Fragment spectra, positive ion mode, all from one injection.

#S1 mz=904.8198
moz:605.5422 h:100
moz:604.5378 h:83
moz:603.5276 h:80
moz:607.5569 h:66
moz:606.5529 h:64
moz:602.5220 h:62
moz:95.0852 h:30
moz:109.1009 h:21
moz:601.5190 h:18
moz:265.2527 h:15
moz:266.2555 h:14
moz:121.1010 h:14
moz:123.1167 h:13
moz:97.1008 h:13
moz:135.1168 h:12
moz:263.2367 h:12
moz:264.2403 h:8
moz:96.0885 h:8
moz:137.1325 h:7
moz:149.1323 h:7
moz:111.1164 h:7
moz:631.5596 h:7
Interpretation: Best ion formula, uncertain: C57H108NO6+. What was isolated is the M+2 isotope of that ion. RT 28.1 min.

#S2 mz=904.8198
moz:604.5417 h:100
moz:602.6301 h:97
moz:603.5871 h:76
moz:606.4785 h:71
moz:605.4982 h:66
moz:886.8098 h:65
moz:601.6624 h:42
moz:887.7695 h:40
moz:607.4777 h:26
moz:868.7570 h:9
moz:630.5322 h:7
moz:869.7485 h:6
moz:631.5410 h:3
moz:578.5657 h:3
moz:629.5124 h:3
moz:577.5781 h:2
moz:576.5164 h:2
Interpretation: Ion formula C57H108NO6+; adduct and structure open. What was isolated is the M+2 isotope of that ion. RT 28.1 min.

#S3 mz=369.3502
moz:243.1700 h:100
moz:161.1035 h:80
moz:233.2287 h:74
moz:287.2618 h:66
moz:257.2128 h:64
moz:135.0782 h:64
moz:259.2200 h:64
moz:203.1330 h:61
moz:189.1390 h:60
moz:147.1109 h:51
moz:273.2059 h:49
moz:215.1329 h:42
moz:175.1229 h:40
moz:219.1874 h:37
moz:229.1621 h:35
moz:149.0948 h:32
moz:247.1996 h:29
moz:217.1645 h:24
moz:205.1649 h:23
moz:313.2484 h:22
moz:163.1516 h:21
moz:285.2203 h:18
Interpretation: Best ion formula, uncertain: C27H45+. A better scan would help confirm this. Some main peaks are unassigned, so the spectrum may be mixed. RT 28.1 min.

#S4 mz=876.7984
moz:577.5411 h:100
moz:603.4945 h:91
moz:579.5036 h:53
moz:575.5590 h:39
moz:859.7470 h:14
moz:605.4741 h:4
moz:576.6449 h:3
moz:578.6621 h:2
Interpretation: Best ion formula, uncertain: C55H106NO6+. RT 28.2 min.

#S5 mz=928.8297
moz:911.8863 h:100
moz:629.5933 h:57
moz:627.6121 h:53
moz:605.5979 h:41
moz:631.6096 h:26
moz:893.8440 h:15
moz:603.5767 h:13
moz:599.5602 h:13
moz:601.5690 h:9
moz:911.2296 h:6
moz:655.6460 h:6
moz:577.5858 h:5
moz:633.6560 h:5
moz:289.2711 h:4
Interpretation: Ion formula C59H110NO6+; adduct and structure open. Class: Glycerolipids. RT 28.2 min.
Assigned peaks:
- 633.6560: C43H85O2+
- 605.5979: C44H77+
- 599.5602: C37H75O5+

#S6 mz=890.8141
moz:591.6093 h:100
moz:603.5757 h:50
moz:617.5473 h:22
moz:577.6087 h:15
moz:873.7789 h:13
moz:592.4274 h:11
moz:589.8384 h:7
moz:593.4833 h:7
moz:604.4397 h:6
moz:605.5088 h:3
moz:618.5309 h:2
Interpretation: Ion C56H108NO6+, likely [M+NH4]+ of C56H104O6; structure open. Class: Glycerolipids. A better scan would help confirm this. RT 28.2 min.
Assigned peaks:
- 617.5473: C40H73O4+
- 591.6093: C40H79O2+

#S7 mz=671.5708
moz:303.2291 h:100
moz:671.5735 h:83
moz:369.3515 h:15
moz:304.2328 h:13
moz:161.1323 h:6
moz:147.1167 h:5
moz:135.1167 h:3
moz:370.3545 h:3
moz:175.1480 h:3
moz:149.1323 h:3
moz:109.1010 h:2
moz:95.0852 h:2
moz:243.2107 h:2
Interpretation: Tentatively the lipid CE 18:2 (C45H76O2, [M+Na]+). RT 28.3 min.
Assigned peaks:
- 671.5735: C45H76NaO2+ precursor
- 369.3515: C27H45+
- 303.2291: C18H32NaO2+
- 161.1323: C12H17+
- 147.1167: C11H15+

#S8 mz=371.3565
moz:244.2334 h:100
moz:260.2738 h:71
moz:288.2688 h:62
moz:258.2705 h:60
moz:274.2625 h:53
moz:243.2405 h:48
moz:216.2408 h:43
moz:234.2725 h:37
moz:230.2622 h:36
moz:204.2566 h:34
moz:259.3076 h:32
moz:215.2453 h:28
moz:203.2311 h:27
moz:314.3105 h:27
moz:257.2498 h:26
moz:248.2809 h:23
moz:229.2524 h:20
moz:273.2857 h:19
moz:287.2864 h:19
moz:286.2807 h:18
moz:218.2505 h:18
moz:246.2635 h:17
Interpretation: Best ion formula, uncertain: C27H45+. What was isolated is the M+2 isotope of that ion. RT 28.3 min.

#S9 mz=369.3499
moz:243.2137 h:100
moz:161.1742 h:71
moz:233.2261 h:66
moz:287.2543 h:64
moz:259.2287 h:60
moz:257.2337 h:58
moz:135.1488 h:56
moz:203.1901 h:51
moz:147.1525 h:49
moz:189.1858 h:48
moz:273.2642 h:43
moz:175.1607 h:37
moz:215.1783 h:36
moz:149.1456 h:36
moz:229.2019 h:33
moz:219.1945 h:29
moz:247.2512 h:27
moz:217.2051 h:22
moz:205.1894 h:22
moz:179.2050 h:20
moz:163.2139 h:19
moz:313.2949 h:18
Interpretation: Best ion formula, uncertain: C27H45+. A better scan would help confirm this. Some main peaks are unassigned, so the spectrum may be mixed. RT 28.3 min.

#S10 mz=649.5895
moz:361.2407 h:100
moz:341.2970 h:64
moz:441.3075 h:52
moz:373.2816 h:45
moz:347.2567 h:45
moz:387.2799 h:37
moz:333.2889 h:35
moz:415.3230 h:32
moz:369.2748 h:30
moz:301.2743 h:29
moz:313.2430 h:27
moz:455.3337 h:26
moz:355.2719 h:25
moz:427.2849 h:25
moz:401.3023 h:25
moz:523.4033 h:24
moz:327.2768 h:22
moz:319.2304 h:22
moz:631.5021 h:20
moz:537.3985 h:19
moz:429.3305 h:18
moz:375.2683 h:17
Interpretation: Best ion formula, uncertain: C45H77O2+. A better scan would help confirm this. Some main peaks are unassigned, so the spectrum may be mixed. RT 28.4 min.

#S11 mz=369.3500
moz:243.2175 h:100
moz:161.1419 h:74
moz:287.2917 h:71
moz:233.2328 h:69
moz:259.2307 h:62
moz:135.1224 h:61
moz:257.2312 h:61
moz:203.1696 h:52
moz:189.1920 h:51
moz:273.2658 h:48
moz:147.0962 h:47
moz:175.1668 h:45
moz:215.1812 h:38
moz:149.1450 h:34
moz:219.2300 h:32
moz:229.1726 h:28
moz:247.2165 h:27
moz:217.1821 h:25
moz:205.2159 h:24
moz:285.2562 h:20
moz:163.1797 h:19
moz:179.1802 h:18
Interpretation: Best ion formula, uncertain: C27H45+. A better scan would help confirm this. Some main peaks are unassigned, so the spectrum may be mixed. RT 28.5 min.

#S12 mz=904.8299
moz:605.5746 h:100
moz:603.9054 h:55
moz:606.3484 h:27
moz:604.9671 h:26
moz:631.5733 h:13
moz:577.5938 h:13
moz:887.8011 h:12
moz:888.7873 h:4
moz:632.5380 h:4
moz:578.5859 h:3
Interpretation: Best ion formula, uncertain: C57H110NO6+. RT 28.5 min.
Assigned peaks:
- 887.8011: C57H107O6+ loss of NH3
- 577.5938: C39H77O2+

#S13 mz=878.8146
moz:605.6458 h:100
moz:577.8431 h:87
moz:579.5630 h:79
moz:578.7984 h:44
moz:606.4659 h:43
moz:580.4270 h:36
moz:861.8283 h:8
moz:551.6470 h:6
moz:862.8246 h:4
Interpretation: Ion formula C55H108NO6+; adduct and structure open. RT 28.5 min.

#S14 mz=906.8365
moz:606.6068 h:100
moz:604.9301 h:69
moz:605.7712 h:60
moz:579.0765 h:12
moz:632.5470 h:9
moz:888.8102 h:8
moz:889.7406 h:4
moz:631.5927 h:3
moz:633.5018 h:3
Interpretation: Best ion formula, uncertain: C57H110NO6+. What was isolated is the M+2 isotope of that ion. RT 28.5 min.

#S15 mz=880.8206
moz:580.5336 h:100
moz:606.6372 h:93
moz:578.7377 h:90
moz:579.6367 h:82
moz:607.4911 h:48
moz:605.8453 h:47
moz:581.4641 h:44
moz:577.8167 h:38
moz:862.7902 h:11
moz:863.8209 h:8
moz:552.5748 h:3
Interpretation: Best ion formula, uncertain: C55H108NO6+. What was isolated is the M+2 isotope of that ion. RT 28.5 min.

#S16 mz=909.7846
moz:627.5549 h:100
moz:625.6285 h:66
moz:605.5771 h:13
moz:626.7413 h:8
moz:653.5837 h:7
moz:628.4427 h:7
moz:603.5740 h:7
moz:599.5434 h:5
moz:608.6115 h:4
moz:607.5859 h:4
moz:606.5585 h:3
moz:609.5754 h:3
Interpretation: Ion C57H106NaO6+, likely [M+Na]+ of C57H106O6; structure open. Class: Glycerolipids. A better scan would help confirm this. RT 28.5 min.
Assigned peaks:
- 627.5549: C38H75O6+
- 625.6285: C44H81O+

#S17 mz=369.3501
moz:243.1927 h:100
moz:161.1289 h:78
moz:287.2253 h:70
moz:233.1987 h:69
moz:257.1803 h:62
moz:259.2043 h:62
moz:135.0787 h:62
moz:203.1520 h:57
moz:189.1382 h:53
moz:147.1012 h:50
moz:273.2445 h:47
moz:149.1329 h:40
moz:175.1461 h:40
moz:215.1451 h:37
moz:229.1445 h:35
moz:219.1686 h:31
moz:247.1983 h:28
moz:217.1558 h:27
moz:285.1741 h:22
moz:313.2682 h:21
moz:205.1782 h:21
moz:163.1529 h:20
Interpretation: Best ion formula, uncertain: C27H45+. A better scan would help confirm this. Some main peaks are unassigned, so the spectrum may be mixed. RT 28.6 min.

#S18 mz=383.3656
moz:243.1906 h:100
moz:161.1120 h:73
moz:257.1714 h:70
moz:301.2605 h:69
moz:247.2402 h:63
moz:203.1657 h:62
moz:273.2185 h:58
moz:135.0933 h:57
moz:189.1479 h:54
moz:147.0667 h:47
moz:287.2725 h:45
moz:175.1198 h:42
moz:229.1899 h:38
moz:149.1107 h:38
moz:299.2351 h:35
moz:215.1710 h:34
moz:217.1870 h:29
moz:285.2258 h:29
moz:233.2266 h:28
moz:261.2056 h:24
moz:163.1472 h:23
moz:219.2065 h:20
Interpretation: Ion formula C28H47+; adduct and structure open. A better scan would help confirm this. Some main peaks are unassigned, so the spectrum may be mixed. RT 28.6 min.

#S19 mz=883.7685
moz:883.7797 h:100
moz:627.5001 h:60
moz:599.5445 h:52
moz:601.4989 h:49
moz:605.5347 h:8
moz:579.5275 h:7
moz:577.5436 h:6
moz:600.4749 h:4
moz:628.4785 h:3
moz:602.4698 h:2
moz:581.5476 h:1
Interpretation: Ion formula C55H104NaO6+; adduct and structure open. A better scan would help confirm this. RT 28.6 min.

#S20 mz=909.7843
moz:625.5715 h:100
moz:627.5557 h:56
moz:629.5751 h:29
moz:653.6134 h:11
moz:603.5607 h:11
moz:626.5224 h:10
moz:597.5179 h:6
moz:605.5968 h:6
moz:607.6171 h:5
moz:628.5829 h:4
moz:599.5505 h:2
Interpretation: Ion formula C57H106NaO6+; adduct and structure open. A better scan would help confirm this. RT 28.7 min.

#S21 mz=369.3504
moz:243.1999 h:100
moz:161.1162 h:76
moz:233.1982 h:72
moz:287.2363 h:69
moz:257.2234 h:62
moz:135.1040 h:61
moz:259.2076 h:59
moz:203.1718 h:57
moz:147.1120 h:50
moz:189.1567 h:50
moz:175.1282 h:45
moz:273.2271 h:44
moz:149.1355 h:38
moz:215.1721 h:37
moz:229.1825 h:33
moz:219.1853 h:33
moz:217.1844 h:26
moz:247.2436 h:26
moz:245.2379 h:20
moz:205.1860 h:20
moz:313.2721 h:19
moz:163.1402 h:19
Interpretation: Ion formula C27H45+; adduct and structure open. A better scan would help confirm this. Some main peaks are unassigned, so the spectrum may be mixed. RT 28.8 min.

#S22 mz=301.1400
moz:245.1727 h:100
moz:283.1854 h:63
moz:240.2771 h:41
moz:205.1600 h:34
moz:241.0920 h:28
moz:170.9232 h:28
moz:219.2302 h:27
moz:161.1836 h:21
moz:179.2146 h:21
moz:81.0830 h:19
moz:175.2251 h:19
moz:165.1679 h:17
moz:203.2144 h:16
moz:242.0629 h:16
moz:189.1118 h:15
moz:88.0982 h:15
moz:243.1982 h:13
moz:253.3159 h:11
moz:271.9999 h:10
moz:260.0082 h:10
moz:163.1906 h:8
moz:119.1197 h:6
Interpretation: Best ion formula, uncertain: C16H22NaO4+. A better scan would help confirm this. RT 28.8 min.

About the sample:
Sample origin: Homo sapiens
Sample: extract: modified Folch chloroform/methanol; method: LC-MS positive mode, Orbitrap Velos, CSH column; material: plasma
Dataset: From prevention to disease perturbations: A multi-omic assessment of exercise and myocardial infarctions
